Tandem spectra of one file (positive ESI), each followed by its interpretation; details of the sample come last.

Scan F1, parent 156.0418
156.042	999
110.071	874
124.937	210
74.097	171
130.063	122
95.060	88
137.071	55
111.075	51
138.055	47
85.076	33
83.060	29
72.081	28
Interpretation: Ion formula probably C3H11NO4P+. The call may need more than this one scan. Some main peaks are unassigned, so the spectrum may be mixed. tR 0.3 min.

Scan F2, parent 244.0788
244.079	999 C8H15NNaO6+ (precursor)
226.069	155 C8H13NNaO5+ (H2O lost)
203.052	31 C6H12NaO6+ (C2H3N lost)
112.050	26
143.031	18 C4H8NaO4+
227.072	16
124.037	16 C4H7NNaO2+
70.065	9 C4H8N+
148.037	9
153.102	9
84.081	6
Interpretation: [M+Na]+ of C8H15NO6; a weak lead is N-acetylglucosamine, CC(=O)NC1C(O)OC(CO)C(O)C1O or something close to it. Likely class: Organooxygen compounds. tR 0.3 min.
Possible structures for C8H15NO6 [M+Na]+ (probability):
  N-acetylglucosamine, CC(=O)NC1C(O)OC(CO)C(O)C1O, p=0.36
  N-Acetyl-D-Mannosamine, CC(=O)NC(C=O)C(O)C(O)C(O)CO, p=0.12
  other, p=0.52

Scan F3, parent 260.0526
260.053	999 C8H15KNO6+ (precursor)
86.097	155 C5H12N+
84.081	96 C5H10N+
80.948	89
114.066	47
122.924	42
130.086	38 C6H12NO2+
70.065	30 C4H8N+
129.103	27
148.060	26 C5H10NO4+
147.112	25
72.081	24 C4H10N+
132.102	24 C6H14NO2+
104.107	23 C5H14NO+
130.050	22 C5H8NO3+
191.077	18
84.044	18 C4H6NO+
243.047	17
144.102	14
157.047	9
147.076	9
130.097	8
124.923	8
169.098	8
198.974	8
140.082	7
191.040	7
236.941	7
Interpretation: [M+K]+ of C8H15NO6; probably N-acetylglucosamine, CC(=O)NC1C(O)OC(CO)C(O)C1O or a near isomer. Another ion of the same compound would help confirm this. tR 0.3 min.

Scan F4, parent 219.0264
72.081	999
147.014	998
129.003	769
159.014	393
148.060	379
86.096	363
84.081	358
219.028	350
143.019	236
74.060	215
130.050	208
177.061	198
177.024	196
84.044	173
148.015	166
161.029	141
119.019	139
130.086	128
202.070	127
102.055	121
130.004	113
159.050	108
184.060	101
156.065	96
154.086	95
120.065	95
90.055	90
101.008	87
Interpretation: Low-mass fragments fit 130.050 C5H8NO3+, 102.055 C4H8NO2+, 90.055 C3H8NO2+, 84.044 C4H6NO+, 74.060 C3H8NO+. Commonly read as 84.044 (glutamate or glutamine fragment), though other structures fit. No formula scored well. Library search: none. tR 0.3 min.

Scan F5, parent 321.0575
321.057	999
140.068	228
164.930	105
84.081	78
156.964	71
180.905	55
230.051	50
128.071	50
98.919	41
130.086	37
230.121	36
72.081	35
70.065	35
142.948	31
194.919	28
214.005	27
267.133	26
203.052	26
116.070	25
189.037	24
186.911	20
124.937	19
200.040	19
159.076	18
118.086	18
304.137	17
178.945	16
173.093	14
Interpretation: Low-mass fragments fit 159.076 C6H11N2O3+, 118.086 C5H12NO2+, 116.070 C5H10NO2+, 84.081 C5H10N+, 72.081 C4H10N+, 70.065 C4H8N+. Commonly read as 84.081 (lysine or pipecolate immonium), 70.065 (proline immonium), though other structures fit. No formula scored well. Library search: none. tR 0.3 min.

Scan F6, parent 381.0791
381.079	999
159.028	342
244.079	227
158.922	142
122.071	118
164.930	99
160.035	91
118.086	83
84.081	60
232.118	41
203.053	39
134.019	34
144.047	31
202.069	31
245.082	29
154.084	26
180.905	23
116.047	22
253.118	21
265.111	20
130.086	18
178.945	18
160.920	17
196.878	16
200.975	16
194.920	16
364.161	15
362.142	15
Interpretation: Low-mass fragments fit 130.086 C6H12NO2+, 118.086 C5H12NO2+, 84.081 C5H10N+. Commonly read as 84.081 (lysine or pipecolate immonium), though other structures fit. No formula scored well. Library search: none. tR 0.3 min.

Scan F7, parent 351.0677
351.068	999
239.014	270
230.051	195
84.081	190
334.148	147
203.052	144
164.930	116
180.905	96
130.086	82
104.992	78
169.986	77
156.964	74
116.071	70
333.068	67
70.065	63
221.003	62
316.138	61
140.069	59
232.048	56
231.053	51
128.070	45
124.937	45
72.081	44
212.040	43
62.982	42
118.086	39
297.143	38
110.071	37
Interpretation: Low-mass fragments fit 118.086 C5H12NO2+, 116.071 C5H10NO2+, 84.081 C5H10N+, 72.081 C4H10N+, 70.065 C4H8N+. Commonly read as 84.081 (lysine or pipecolate immonium), 70.065 (proline immonium), though other structures fit. No formula scored well. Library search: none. tR 0.3 min.

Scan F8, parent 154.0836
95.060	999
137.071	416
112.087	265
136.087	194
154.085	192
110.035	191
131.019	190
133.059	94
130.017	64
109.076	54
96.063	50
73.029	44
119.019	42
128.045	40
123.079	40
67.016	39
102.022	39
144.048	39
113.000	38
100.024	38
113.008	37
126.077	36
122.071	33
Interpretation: Ion formula probably C6H13NNaO2+. The call may need more than this one scan. tR 0.3 min.

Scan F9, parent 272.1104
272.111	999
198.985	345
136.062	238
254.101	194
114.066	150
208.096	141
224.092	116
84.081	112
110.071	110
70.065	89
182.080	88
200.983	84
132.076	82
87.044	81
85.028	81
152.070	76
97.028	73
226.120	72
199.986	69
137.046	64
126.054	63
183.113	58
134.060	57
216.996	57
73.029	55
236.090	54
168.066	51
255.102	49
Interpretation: Ion formula C10H19NNaO6+; adduct and structure open. Another ion of the same compound would help confirm this. tR 0.3 min.

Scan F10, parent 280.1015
262.092	999 C10H16NO7+ (H2O lost)
262.128	886
180.065	704 C9H10NO3+
226.071	528 C10H12NO5+ (3 H2O lost)
81.034	508 C5H5O+
244.081	507 C10H14NO6+ (2 H2O lost)
216.123	459
97.028	457 C5H5O2+
244.118	439
216.087	345 C9H14NO5+ (CH2O2 + H2O lost)
130.050	322 C5H8NO3+
84.081	312 C5H10N+
196.097	271
130.086	269 C6H12NO2+
84.044	242 C4H6NO+
131.058	205
118.086	204 C5H12NO2+
72.081	195 C4H10N+
208.060	186 C10H10NO4+ (H8O4 lost)
85.028	155 C4H5O2+
162.055	153 C9H8NO2+
234.133	145
128.070	141 C6H10NO2+
102.055	139 C4H8NO2+
198.076	139 C9H12NO4+ (CH6O4 lost)
114.055	136 C5H8NO2+
263.095	132
280.102	127 C10H18NO8+ (precursor)
Interpretation: Likely formula C10H17NO8 ([M+H]+, ion C10H18NO8+). A better scan would help confirm this. tR 0.3 min.
Possible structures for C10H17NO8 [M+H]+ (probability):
  O=C(O)CCC(NCC1(O)OCC(O)C1O)C(=O)O (in silico), p=0.05
  O=C(O)CCC(NCC(=O)C(O)C(O)CO)C(=O)O (in silico), p=0.03
  NC(CCC(=O)O)C(=O)OCC1OC(O)C(O)C1O, p=0.03
  other, p=0.89

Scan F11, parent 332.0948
314.084	999 C11H17NNaO8+ (H2O lost)
332.096	775 C11H19NNaO9+ (precursor)
84.081	450 C5H10N+
114.066	339
70.065	262 C4H8N+
136.062	250
73.029	218 C3H5O2+
129.102	199
97.028	188 C5H5O2+
116.071	174 C5H10NO2+
243.134	171
85.029	162 C4H5O2+
314.127	150
130.086	150 C6H12NO2+
272.074	149 C9H15NNaO7+ (C2H4O2 lost)
315.088	144
115.039	135 C5H7O3+
296.076	131
72.081	130 C4H10N+
153.041	121
84.044	109 C4H6NO+
123.055	108
147.113	108
143.031	105 C4H8NaO4+
212.924	99
226.068	96 C8H13NNaO5+
176.032	90
128.071	86 C6H10NO2+
Interpretation: [M+Na]+ of C11H19NO9; probably N-acetylneuraminate, CC(=O)NC1C(O)CC(O)(C(=O)O)OC1C(O)C(O)CO or a near isomer. tR 0.3 min.
Possible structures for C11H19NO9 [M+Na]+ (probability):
  N-acetylneuraminate, CC(=O)NC1C(O)CC(O)(C(=O)O)OC1C(O)C(O)CO, p=0.30
  Aceneuramic acid, CC(=O)NC(C(O)CC(=O)C(=O)O)C(O)C(O)C(O)CO, p=0.09
  CC(=O)NC1C(O)CC(O)(C(=O)O)OC(C(O)CO)C1O, p=0.08
  CN(C=O)C1C(O)CC(O)(C(=O)O)OC1C(O)C(O)CO, p=0.06
  CC(=O)NC1C(O)CC(O)(C(=O)O)OC(CO)C(O)C1O, p=0.05
  other, p=0.42

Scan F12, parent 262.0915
84.081	999 C5H10N+
98.984	774
244.117	532
72.081	506 C4H10N+
97.028	505 C5H5O2+
216.123	483
85.028	467 C4H5O2+
130.086	404 C6H12NO2+
84.044	365 C4H6NO+
130.050	340 C5H8NO3+
170.092	322
129.102	321
180.065	317 C9H10NO3+ (CH6O4 lost)
81.034	291 C5H5O+
118.086	260 C5H12NO2+
128.071	255 C6H10NO2+
209.128	254
70.065	247 C4H8N+
148.060	234 C5H10NO4+
127.039	231 C6H7O3+
102.055	222 C4H8NO2+
216.087	213 C9H14NO5+ (CH2O2 lost)
226.070	203 C10H12NO5+ (2 H2O lost)
86.096	203 C5H12N+
88.039	186 C3H6NO2+
262.093	185 C10H16NO7+ (precursor)
196.097	177
114.091	173 C6H12NO+
Interpretation: Likely formula C10H15NO7 ([M+H]+, ion C10H16NO7+). Likely class: Carboxylic acids and derivatives. tR 0.3 min.

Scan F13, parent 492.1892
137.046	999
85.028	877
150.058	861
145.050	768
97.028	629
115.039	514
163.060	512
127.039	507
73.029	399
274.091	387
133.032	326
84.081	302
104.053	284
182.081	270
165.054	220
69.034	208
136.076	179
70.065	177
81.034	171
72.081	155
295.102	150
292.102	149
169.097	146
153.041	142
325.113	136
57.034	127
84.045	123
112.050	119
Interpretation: Low-mass fragments fit 136.076 C8H10NO+, 115.039 C5H7O3+, 112.050 C4H6N3O+, 85.028 C4H5O2+, 84.081 C5H10N+, 84.045 C4H6NO+, 73.029 C3H5O2+, 72.081 C4H10N+, 70.065 C4H8N+, 69.034 C4H5O+, 57.034 C3H5O+. Commonly read as 136.076 (tyrosine immonium), 84.081 (lysine or pipecolate immonium), 70.065 (proline immonium), though other structures fit. No formula scored well. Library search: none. tR 0.4 min.

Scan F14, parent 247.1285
86.096	999 C5H12N+
72.081	387 C4H10N+
148.060	121 C5H10NO4+ (C5H9NO lost)
247.128	65 C10H19N2O5+ (precursor)
84.081	64 C5H10N+
87.100	59
200.128	58
183.112	43 C9H15N2O2+ (CH2O2 + H2O lost)
84.044	43 C4H6NO+
69.070	37
230.102	31
130.050	31
Interpretation: Likely formula C10H18N2O5 ([M+H]+, ion C10H19N2O5+). Likely class: Carboxylic acids and derivatives. tR 0.4 min.
Possible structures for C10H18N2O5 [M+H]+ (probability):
  Ile-Asp, CCC(C)C(N)C(=O)NC(CC(=O)O)C(=O)O, p=0.13
  Leu-Asp, CC(C)CC(N)C(=O)NC(CC(=O)O)C(=O)O, p=0.11
  Asp-Ile, CCC(C)C(NC(=O)C(N)CC(=O)O)C(=O)O, p=0.07
  other, p=0.69

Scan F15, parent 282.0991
246.079	999 C10H16NO4S+ (2 H2O lost)
264.090	807 C10H18NO5S+ (H2O lost)
133.032	635 C5H9O2S+
218.084	368 C9H16NO3S+ (CH2O2 + H2O lost)
200.074	360 C9H14NO2S+ (CH6O4 lost)
104.053	346 C4H10NS+
81.034	290 C5H5O+
190.071	267 C7H12NO5+ (C3H8OS lost)
150.058	242 C5H12NO2S+
182.063	239 C9H12NOS+
88.039	238 C3H6NO2+
131.058	165
247.083	142
154.050	136 C7H8NO3+
61.011	128 C2H5S+
170.081	127 C8H12NO3+
134.060	124 C8H8NO+
265.093	122
56.050	112 C3H6N+
144.102	98 C7H14NO2+
228.069	95 C10H14NO3S+ (3 H2O lost)
84.081	86 C5H10N+
172.060	80 C7H10NO4+
75.026	75 C3H7S+
236.094	74 C9H18NO4S+ (CH2O2 lost)
114.055	72 C5H8NO2+
108.044	68 C6H6NO+
85.028	64 C4H5O2+
Interpretation: Likely formula C10H19NO6S ([M+H]+, ion C10H20NO6S+). tR 0.4 min.
Possible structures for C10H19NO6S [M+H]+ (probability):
  CSCCC(NCC(=O)C(O)C(O)CO)C(=O)O, p=0.12
  other, p=0.88

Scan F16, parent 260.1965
84.081	999 C5H10N+
86.096	982 C5H12N+
147.076	228 C5H11N2O3+
129.102	218 C6H13N2O+
260.197	198 C12H26N3O3+ (precursor)
130.050	165 C5H8NO3+
147.113	139 C6H15N2O2+
148.060	136
243.170	106 C12H23N2O3+ (NH3 lost)
130.086	88 C6H12NO2+
85.084	50
101.107	46 C5H13N2+
84.044	45 C4H6NO+
69.070	40 C5H9+
72.081	40 C4H10N+
Interpretation: [M+H]+ of C12H25N3O3; probably H-Lys-Leu-OH, CC(C)CC(NC(=O)C(N)CCCCN)C(=O)O or a near isomer. Likely class: Carboxylic acids and derivatives. tR 0.4 min.
Possible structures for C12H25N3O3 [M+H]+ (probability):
  Lysyl-Isoleucine, CCC(C)C(NC(=O)C(N)CCCCN)C(=O)O, p=0.09
  isoleucyl-lysine, CCC(C)C(N)C(=O)NC(CCCCN)C(=O)O, p=0.05
  H-Lys-Leu-OH, CC(C)CC(NC(=O)C(N)CCCCN)C(=O)O, p=0.05
  6-amino-2-(2-aminohexanoylamino)hexanoic acid, CCCCC(N)C(=O)NC(CCCCN)C(=O)O, p=0.03
  other, p=0.78

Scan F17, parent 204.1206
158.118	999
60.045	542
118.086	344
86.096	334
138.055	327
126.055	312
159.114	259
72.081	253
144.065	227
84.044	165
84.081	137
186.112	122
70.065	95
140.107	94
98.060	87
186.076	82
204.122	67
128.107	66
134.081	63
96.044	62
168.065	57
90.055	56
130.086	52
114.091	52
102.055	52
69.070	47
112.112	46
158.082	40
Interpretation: Low-mass fragments fit 144.065 C6H10NO3+, 134.081 C5H12NO3+. No formula scored well. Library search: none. tR 0.4 min.

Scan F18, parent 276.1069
138.055	999 C7H8NO2+
126.055	287 C6H8NO2+
144.065	218 C6H10NO3+
168.065	172 C8H10NO3+
186.076	112 C8H12NO4+ (C3H6O3 lost)
86.096	111 C5H12N+
230.139	108
84.044	108 C4H6NO+
129.102	92
139.058	87
98.060	77 C5H8NO+
258.132	75
96.044	63 C5H6NO+
72.081	57 C4H10N+
132.102	49 C6H14NO2+
210.112	37
97.028	36
276.107	36 C11H18NO7+ (precursor)
84.081	36
88.039	36
127.039	35
109.028	31
Interpretation: [M+H-H2O]+ of C11H19NO8, probably N-Acetylmuramic Acid, CC(=O)NC1C(O)OC(CO)C(O)C1OC(C)C(=O)O. Likely class: Organooxygen compounds. tR 0.4 min.
Possible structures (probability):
  N-Acetylmuramic Acid, CC(=O)NC1C(O)OC(CO)C(O)C1OC(C)C(=O)O as [M+H-H2O]+, p=0.74
  CC(O)=NC1C2OCC(O2)C(O)C1OC(C)C(=O)O as [M+H]+, p=0.13
  other, p=0.13

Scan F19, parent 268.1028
136.062	999 C5H6N5+ protonated adenine
137.046	604 C5H5N4O+
152.057	291 C5H6N5O+
110.071	162 C5H8N3+
197.055	74 C8H9N2O4+ (C2H5N3 lost)
268.102	72 C10H14N5O4+ (precursor)
84.081	65 C5H10N+
153.041	55 C5H5N4O2+
137.066	48
150.055	44 C8H8NO2+
86.096	40
140.070	32
132.102	31
Interpretation: [M+H]+ of C10H13N5O4, probably Adenosine, Nc1ncnc2c1ncn2C1OC(CO)C(O)C1O. Likely class: Purine nucleosides. tR 0.4 min.
Possible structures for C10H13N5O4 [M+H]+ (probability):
  Adenosine, Nc1ncnc2c1ncn2C1OC(CO)C(O)C1O, p=0.78
  other, p=0.22

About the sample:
Sample origin: Mus musculus
Instrument: Q Exactive
Study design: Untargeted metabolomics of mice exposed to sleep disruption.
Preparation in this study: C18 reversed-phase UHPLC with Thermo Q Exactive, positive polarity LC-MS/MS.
Sample: method: C18 reversed-phase UHPLC, positive mode, Q Exactive; treatment: sleep disruption (group not specified); strain: C57BL/6N
Title: ONR MouseStudy
Keywords: Sleep disruption
Repository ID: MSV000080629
